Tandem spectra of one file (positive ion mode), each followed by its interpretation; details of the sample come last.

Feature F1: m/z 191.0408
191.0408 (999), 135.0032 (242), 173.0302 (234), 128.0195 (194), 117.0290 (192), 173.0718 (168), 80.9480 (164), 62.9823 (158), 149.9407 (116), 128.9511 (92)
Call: Losses from the precursor: H2O to 173.0302. Eluted at 0.5 min.

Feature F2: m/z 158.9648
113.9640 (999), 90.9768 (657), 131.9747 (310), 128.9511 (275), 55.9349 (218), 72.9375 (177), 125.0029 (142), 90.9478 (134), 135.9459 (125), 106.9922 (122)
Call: Reads as inorganic or metal-containing ion. (p = 0.80). Eluted at 0.5 min.

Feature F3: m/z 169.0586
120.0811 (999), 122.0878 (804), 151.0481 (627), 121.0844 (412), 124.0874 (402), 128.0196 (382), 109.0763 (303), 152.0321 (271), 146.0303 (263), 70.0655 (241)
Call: Tentative composition C5H10N2NaO3+. A better scan would help confirm this. Much of the strong signal is not assigned to this ion. Eluted at 0.5 min.

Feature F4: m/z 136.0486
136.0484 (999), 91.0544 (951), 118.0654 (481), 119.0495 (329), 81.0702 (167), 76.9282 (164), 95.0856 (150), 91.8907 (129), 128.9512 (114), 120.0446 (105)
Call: Small ions: 81.0702 C6H9+. Eluted at 0.5 min.

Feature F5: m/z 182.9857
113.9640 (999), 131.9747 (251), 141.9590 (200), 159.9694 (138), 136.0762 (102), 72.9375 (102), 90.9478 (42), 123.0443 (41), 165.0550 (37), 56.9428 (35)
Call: Reads as inorganic or metal-containing ion. (p = 0.80). Eluted at 0.5 min.

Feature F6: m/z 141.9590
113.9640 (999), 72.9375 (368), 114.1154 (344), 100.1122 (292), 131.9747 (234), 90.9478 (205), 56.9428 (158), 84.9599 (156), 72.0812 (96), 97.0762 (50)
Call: Reads as inorganic or metal-containing ion. (p = 0.80). Eluted at 0.6 min.

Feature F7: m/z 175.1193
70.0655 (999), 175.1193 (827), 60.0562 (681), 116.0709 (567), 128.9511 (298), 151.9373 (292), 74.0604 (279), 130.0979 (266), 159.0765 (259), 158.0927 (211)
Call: [M+H]+ of C6H14N4O2, probably Arginine, NC(N)=NCCCC(N)C(=O)O. Class: Carboxylic acids and derivatives. (p = 0.82). Eluted at 0.6 min.
Possible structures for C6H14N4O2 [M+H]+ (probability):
Arginine, NC(N)=NCCCC(N)C(=O)O, p=82%
none of these, p=18%
Assigned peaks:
175.1193 = C6H15N4O2+ (precursor)
158.0927 = C6H12N3O2+
130.0979 = C5H12N3O+
116.0709 = C5H10NO2+
74.0604 = C3H8NO+
70.0655 = C4H8N+

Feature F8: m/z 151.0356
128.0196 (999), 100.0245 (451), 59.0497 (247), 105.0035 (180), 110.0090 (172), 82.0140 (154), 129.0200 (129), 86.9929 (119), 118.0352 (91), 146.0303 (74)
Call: Reads as magnesium adduct ion (MgC5H7N2O2+). (p = 0.79). Eluted at 0.7 min.

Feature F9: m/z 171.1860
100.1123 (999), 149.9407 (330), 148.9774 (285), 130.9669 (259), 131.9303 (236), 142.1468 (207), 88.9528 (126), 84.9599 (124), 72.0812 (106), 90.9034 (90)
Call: Ion C10H23N2+, likely [M+H]+ of C10H22N2; structure open. Much of the strong signal is not assigned to this ion. Eluted at 0.7 min.

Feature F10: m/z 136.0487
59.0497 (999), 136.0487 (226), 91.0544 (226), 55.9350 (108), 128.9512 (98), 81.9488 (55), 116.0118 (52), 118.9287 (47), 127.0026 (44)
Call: Tentative composition C4H7N3NaO+. This ion alone may not settle the call. (p = 0.61). Eluted at 0.7 min.
Assigned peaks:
136.0487 = C4H7N3NaO+ (precursor)
59.0497 = C3H7O+

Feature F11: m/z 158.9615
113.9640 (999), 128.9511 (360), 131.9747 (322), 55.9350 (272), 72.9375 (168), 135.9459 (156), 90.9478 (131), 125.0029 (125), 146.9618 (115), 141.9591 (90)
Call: Reads as inorganic or metal-containing ion. (p = 0.80). Eluted at 0.7 min.

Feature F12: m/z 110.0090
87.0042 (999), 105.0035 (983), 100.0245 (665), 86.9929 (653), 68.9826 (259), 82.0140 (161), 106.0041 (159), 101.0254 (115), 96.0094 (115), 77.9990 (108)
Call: Reads as magnesium adduct ion (MgC3H4NO2+). (p = 0.96). Eluted at 0.8 min.

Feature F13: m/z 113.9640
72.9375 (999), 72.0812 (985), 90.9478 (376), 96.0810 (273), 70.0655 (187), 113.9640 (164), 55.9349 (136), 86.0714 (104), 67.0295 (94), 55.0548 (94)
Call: Reads as iron adduct ion (FeC2H4NO+). A better scan would help confirm this. (p = 0.95). Eluted at 0.8 min.

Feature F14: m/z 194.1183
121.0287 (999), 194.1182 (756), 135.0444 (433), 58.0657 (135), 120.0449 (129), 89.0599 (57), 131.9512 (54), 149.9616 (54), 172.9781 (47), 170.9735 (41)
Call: Tentative composition C11H16NO2+. (p = 0.64). Eluted at 0.8 min.
Possible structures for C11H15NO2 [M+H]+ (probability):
3-(dimethylamino)-1-(4-hydroxyphenyl)propan-1-one, CN(C)CCC(=O)c1ccc(O)cc1, p=7%
3,4-Methylenedioxy-N-methylamphetamine (MDMA), CNC(C)Cc1ccc2c(c1)OCO2, p=5%
none of these, p=88%
Assigned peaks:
194.1182 = C11H16NO2+ (precursor)
135.0444 = C8H7O2+
121.0287 = C7H5O2+
120.0449 = C7H6NO+
58.0657 = C3H8N+

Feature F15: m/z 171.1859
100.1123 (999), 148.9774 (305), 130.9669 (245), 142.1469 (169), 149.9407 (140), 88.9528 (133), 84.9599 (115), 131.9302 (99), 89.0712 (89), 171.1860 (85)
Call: Ion C10H23N2+, likely [M+H]+ of C10H22N2; structure open. (p = 0.86). Eluted at 0.8 min.
Possible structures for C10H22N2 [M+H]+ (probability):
N,N,N',N'-tetraethylethene-1,2-diamine, CCN(C=CN(CC)CC)CC, p=17%
none of these, p=83%
Assigned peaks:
171.1860 = C10H23N2+ (precursor)
100.1123 = C6H14N+

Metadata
Sample origin: Homo sapiens
Mass spectrometer: Q Exactive
Material: serum
Project: U19 T1000 Serum Untargeted Metabolomics
Keywords: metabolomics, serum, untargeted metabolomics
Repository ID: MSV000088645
